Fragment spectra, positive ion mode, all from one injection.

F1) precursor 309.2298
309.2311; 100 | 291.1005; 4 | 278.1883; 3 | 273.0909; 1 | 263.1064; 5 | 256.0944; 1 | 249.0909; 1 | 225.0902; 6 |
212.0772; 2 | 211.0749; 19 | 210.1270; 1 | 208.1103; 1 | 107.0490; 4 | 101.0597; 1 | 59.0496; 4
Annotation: Mass differences fit CH5N to 278.1883. Fragments with one fitting formula: 59.0496 C3H7O+. No confident formula. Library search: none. Retention 469 s.

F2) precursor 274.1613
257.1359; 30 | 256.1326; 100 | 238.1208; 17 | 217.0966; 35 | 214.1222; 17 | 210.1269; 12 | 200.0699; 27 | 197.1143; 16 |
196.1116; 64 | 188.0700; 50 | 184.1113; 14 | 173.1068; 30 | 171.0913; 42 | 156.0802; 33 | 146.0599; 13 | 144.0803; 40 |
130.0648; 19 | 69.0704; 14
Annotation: Tentative composition C16H21N2O2+. The selected precursor is its M+1 isotope peak. Retention 467 s.

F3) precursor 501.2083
501.2074; 100 (C25H34NaO9+ precursor) | 325.0894; 4 (C13H18NaO8+) | 203.0523; 3 (C6H12NaO6+) | 182.0522; 9 | 181.0490; 68 (C9H9O4+) | 151.0390; 3 (C8H7O3+)
Annotation: Tentatively OCC1OC(OC(CCc2ccc(O)cc2)CC(O)CCc2ccc(O)cc2)C(O)C(O)C1O or a related isomer (C25H34O9, [M+Na]+). Another ion of the same compound would help confirm this. Retention 468 s.

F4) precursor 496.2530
281.1526; 8 | 187.1112; 28 (C13H15O+) | 161.0956; 5 (C11H13O+) | 147.0800; 11 (C10H11O+) | 133.0645; 20 (C9H9O+) | 108.0525; 6 | 107.0492; 100 (C7H7O+)
Annotation: Tentatively OCC1OC(OC(CCc2ccc(O)cc2)CC(O)CCc2ccc(O)cc2)C(O)C(O)C1O or a related isomer (C25H34O9, [M+NH4]+). Retention 468 s.
Chance of each structure for C25H34O9 [M+NH4]+: 0.52 OCC1OC(OC(CCc2ccc(O)cc2)CC(O)CCc2ccc(O)cc2)C(O)C(O)C1O; 0.06 OCC1OC(OC(CCc2ccc(O)cc2)C(O)CCCc2ccc(O)cc2)C(O)C(O)C1O; 0.42 not listed

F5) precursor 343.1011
325.0911; 4 (C15H17O8+ (H2O lost)) | 231.0644; 14 (C13H11O4+) | 182.0524; 4 | 181.0490; 100 (C9H9O4+) | 163.0750; 10 (C10H11O2+) | 81.0339; 18 (C5H5O+)
Annotation: Tentatively COc1cc(C(=O)OCC2OC(O)C(O)C(O)C2O)cc(OC)c1O or a related isomer (C15H20O10, [M+H-H2O]+). Retention 466 s.
Chance of each structure for C15H20O10 [M+H-H2O]+: 0.55 COc1cc(C(=O)OCC2OC(O)C(O)C(O)C2O)cc(OC)c1O; 0.05 Benzoic acid + 1O, 2MeO, O-Hex, COc1cc(C(=O)OC2OC(CO)C(O)C(O)C2O)cc(OC)c1O; 0.40 not listed

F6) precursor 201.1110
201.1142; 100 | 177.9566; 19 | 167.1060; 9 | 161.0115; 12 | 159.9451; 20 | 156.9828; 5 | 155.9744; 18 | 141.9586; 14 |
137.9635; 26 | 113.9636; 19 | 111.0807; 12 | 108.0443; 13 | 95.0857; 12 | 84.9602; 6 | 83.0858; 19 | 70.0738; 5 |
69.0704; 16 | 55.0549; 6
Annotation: Mass differences fit C5H8O4 to 69.0704, C6H10O4 to 55.0549. Fragments with one fitting formula: 111.0807 C7H11O+, 95.0857 C7H11+, 83.0858 C6H11+, 69.0704 C5H9+, 55.0549 C4H7+. No confident formula. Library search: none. Retention 466 s.

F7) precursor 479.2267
367.2367; 7 | 187.1113; 24 (C13H15O+) | 161.0961; 4 (C11H13O+) | 147.0801; 9 (C10H11O+) | 133.0645; 21 (C9H9O+) | 108.0527; 4 | 107.0492; 100 (C7H7O+)
Annotation: Tentatively OCC1OC(OC(CCc2ccc(O)cc2)CC(O)CCc2ccc(O)cc2)C(O)C(O)C1O or a related isomer (C25H34O9, [M+H]+). Retention 468 s.
Chance of each structure for C25H34O9 [M+H]+: 0.61 OCC1OC(OC(CCc2ccc(O)cc2)CC(O)CCc2ccc(O)cc2)C(O)C(O)C1O; 0.05 OCC1OC(OC(CCCCc2ccc(O)c(O)c2)CCc2ccc(O)cc2)C(O)C(O)C1O; 0.34 not listed

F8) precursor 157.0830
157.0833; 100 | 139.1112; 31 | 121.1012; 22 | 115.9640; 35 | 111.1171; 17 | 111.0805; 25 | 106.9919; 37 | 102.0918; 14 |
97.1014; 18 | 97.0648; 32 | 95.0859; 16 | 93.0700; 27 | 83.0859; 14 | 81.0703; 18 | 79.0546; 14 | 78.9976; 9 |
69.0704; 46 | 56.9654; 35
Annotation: Tentative composition C6H14NaO3+. A better scan would help confirm this. Much of the strong signal is not assigned to this ion. Retention 469 s.

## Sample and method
Organisms in the study include: Bacteria, Fungi
MS platform: Q Exactive Plus
Study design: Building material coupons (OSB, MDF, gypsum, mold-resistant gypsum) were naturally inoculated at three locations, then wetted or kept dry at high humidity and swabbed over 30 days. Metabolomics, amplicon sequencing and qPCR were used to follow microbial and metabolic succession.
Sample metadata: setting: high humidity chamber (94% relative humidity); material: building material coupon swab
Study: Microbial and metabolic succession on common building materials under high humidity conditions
